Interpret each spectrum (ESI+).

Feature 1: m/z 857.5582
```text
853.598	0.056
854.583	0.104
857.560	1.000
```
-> Ion formula probably C44H82NaO14+. Another ion of the same compound would help confirm this. RT = 7.7 min

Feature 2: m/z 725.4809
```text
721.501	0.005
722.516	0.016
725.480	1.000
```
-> Ion formula probably C38H70NaO11+. Another ion of the same compound would help confirm this. RT = 7.7 min

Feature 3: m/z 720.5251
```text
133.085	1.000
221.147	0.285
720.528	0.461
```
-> The ion is C38H74NO11+. A better scan would help confirm this. RT = 7.7 min

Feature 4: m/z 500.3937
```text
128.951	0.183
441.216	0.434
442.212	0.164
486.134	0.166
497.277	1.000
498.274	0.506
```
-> Ion formula probably C28H54NO6+. A better scan would help confirm this. Some main peaks are unassigned, so the spectrum may be mixed. RT = 7.8 min

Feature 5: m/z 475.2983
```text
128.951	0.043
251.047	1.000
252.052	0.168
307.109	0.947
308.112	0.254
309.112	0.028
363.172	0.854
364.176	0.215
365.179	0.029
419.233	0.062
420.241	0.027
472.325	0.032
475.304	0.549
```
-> Formula candidates: C28H44O4P+ 0.30. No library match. RT = 7.9 min

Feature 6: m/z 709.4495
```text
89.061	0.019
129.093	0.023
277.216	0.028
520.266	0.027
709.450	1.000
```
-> Ion C37H66NaO11+, likely [M+Na]+ of C37H66O11; structure open. Another ion of the same compound would help confirm this. Estimated probability 0.82. RT = 7.9 min.
Assigned peaks: 709.450 C37H66NaO11+ (precursor); 277.216 C18H29O2+

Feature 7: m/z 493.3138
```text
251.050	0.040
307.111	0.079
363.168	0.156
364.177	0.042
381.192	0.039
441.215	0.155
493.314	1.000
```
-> The ion is C26H46NaO7+. Another ion of the same compound would help confirm this. RT = 7.9 min

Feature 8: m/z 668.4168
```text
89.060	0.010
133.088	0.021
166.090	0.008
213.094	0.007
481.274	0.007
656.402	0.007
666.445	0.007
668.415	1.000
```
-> Ion formula probably C36H62NO8S+. A better scan would help confirm this. Estimated probability 0.69. RT = 8.0 min.
Assigned peaks: 668.415 C36H62NO8S+ (precursor); 213.094 C11H17O2S+; 166.090 C6H16NO2S+

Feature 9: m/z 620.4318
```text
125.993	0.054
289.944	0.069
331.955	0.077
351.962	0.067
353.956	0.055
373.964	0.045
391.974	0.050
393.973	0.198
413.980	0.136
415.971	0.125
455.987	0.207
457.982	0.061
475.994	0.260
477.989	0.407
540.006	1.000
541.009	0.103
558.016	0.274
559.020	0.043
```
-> Ion formula probably C39H58NO5+. Another ion of the same compound would help confirm this. Some main peaks are unassigned, so the spectrum may be mixed. RT = 8.1 min

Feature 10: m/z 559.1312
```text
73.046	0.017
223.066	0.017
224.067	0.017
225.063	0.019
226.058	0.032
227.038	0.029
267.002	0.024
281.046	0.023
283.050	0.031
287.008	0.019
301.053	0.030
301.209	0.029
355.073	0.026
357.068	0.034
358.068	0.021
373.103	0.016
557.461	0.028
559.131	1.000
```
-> Reads as siloxane background ion. A better scan would help confirm this. Estimated probability 0.93. RT = 8.2 min

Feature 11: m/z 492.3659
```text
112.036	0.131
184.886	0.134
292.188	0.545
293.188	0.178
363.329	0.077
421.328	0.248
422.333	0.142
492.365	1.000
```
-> Ion C27H51NNaO5+, likely [M+Na]+ of C27H51NO5; structure open. Estimated probability 0.76. RT = 8.5 min.
Assigned peaks: 492.365 C27H51NNaO5+ (precursor); 421.328 C24H46NaO4+ loss of C3H5NO; 292.188 C15H27NNaO3+; 112.036 C3H7NNaO2+

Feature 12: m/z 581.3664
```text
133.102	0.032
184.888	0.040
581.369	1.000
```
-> Ion formula probably C30H54NaO9+. Another ion of the same compound would help confirm this. RT = 8.6 min

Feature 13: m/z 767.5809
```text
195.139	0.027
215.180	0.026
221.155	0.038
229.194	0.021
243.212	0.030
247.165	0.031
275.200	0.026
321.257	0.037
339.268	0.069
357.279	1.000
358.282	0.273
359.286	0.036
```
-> Tentatively CC(CCC(=O)OC1CCC2(C)C(CCC3C2CC(O)C2(C)C(C(C)CCC(=O)O)CCC32)C1)C1CCC2C3CCC4CC(O)CCC4(C)C3CC(O)C12C or a related isomer (C48H78O7, [M+H]+). Estimated probability 0.52. RT = 8.8 min.
Candidates for C48H78O7 [M+H]+, with the chance of each: CC(CCC(=O)OC1CCC2(C)C(C1)CC(O)C1C2CCC2(C)C(C(C)CCC(=O)O)CCC12)C1CCC2C3C(O)CC4CC(O)CCC4(C)C3CCC12C (12%); CC(CCC(=O)OC1CCC2(C)C(CCC3C2CC(O)C2(C)C(C(C)CCC(=O)O)CCC32)C1)C1CCC2C3CCC4CC(O)CCC4(C)C3CC(O)C12C (8%); CC(CCC(=O)O)C1CCC2C3C(O)CC4CC(OC(=O)CCC(C)C5CCC6C7CCC8CC(O)CCC8(C)C7CC(O)C56C)CCC4(C)C3CCC12C (3%); CC(CCC(=O)OC1CCC2(C)C(C1)CC(O)C1C2CCC2(C)C(C(C)CCC(=O)O)CCC12)C1CCC2C3CC(O)C4CC(O)CCC4(C)C3CCC12C (3%); CC(CCC(=O)OC1CC2CC(O)CCC2(C)C2CCC3(C)C(C(C)CCC(=O)O)CCC3C12)C1CCC2C3C(O)CC4CC(O)CCC4(C)C3CCC12C (3%); something else (71%)
Assigned peaks: 357.279 C24H37O2+; 339.268 C24H35O+

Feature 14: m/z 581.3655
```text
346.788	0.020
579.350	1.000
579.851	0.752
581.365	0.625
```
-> Ion formula probably C40H45N4+. A better scan would help confirm this. RT = 8.9 min

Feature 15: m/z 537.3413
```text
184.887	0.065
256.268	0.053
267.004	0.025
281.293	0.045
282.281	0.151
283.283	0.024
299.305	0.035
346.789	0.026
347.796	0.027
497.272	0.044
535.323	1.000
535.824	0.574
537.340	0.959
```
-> Ion formula probably C28H50NaO8+. Another ion of the same compound would help confirm this. RT = 9.0 min

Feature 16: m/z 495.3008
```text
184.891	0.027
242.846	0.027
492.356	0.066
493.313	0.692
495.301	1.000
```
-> Ion formula probably C33H39N2O2+. A better scan would help confirm this. RT = 9.0 min

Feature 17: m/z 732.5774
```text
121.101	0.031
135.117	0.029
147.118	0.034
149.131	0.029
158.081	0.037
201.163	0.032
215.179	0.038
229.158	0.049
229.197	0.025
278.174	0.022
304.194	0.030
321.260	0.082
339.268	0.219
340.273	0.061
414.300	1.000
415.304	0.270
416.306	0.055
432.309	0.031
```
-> Ion C44H78NO7+, likely [M+H]+ of C44H77NO7; structure open. Estimated probability 0.87. RT = 9.0 min.
Candidates for C44H77NO7 [M+H]+, with the chance of each: CCCCCCC(O)CCCCCCCCCCC(=O)OC1CCC2(C)C(CCC3C2CC(O)C2(C)C(C(C)CCC(=O)NCC(=O)O)CCC32)C1 (in silico) (16%); something else (84%)
Assigned peaks: 414.300 C26H40NO3+; 339.268 C24H35O+; 229.158 C16H21O+

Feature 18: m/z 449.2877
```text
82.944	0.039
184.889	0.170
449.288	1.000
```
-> Ion formula probably C24H42NaO6+. Another ion of the same compound would help confirm this. RT = 9.1 min

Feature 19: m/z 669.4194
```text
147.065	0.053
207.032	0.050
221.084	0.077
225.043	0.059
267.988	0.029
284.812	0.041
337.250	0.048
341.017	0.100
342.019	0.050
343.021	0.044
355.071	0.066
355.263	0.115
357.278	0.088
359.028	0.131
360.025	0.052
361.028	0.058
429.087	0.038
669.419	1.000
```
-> Ion formula probably C34H62NaO11+. Another ion of the same compound would help confirm this. RT = 9.3 min

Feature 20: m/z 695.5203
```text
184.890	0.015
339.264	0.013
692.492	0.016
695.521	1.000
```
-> Ion formula probably C42H72NaO6+. A better scan would help confirm this. RT = 9.3 min

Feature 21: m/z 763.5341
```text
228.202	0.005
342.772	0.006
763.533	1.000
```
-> The ion is C42H76NaO10+. Another ion of the same compound would help confirm this. RT = 9.5 min

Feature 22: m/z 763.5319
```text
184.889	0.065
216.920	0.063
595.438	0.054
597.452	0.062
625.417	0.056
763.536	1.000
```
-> Ion formula probably C42H76NaO10+. Another ion of the same compound would help confirm this. RT = 9.5 min

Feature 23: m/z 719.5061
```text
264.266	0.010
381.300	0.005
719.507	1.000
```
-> Ion formula probably C40H72NaO9+. Another ion of the same compound would help confirm this. RT = 9.5 min

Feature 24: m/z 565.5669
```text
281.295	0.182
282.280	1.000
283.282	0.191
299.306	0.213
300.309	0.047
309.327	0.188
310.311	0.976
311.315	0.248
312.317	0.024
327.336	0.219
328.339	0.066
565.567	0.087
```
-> Likely N-[2-(hexadecanoylamino)ethyl]octadecanamide, CCCCCCCCCCCCCCCCCC(=O)NCCNC(=O)CCCCCCCCCCCCCCC or a close isomer (C36H72N2O2, [M+H]+). Estimated probability 0.73. RT = 9.5 min.
Candidates for C36H72N2O2 [M+H]+, with the chance of each: N-[2-(hexadecanoylamino)ethyl]octadecanamide, CCCCCCCCCCCCCCCCCC(=O)NCCNC(=O)CCCCCCCCCCCCCCC (73%); something else (27%)
Assigned peaks: 565.567 C36H73N2O2+ (precursor); 327.336 C20H43N2O+; 310.311 C20H40NO+; 309.327 C20H41N2+; 299.306 C18H39N2O+; 282.280 C18H36NO+; 281.295 C18H37N2+

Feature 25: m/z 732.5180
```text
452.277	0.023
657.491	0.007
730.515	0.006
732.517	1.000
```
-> Ion C44H71NNaO6+, likely [M+Na]+ of C44H71NO6; structure open. Class: Steroids and steroid derivatives. A better scan would help confirm this. Estimated probability 0.83. RT = 9.6 min.
Assigned peaks: 657.491 C38H68NNaO6+•; 452.277 C26H39NNaO4+

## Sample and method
Species: Homo sapiens
Instrument: maXis
Preparation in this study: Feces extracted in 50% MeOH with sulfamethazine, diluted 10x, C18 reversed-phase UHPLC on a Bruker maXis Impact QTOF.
Treatment: no buffer
Method: C18 RP-UHPLC, Bruker maXis Impact
Clinical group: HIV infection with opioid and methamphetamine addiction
Extract: 50% methanol
Material: feces
Data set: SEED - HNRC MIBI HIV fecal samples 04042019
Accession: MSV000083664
